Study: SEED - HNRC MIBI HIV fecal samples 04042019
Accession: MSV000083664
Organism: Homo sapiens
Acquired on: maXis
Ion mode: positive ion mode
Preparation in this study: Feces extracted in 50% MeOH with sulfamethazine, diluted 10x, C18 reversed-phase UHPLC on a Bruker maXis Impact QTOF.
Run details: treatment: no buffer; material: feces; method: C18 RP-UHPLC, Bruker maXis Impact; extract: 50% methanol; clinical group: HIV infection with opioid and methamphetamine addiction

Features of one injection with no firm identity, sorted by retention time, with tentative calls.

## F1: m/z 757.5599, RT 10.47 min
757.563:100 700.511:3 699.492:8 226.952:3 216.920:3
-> Best ion formula, uncertain: C44H78NaO8+. This ion alone may not settle the call.

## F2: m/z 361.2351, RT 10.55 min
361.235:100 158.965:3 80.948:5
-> Best ion formula, uncertain: C20H34NaO4+. This scan alone may not settle the call.

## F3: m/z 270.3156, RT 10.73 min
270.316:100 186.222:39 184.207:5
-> Composition C18H40N+; not identified further. Likely class: Organonitrogen compounds.
Annotated peaks: 270.316: precursor | 186.222: C12H28N+ loss of C6H12
Structure candidates, most likely first: dihexyl-methyl-pentylazanium, CCCCCC[N+](C)(CCCCC)CCCCCC as [M]+, p=9% | N,N-dihexylhexan-1-amine, CCCCCCN(CCCCCC)CCCCCC as [M+H]+, p=5% | something else, p=86%
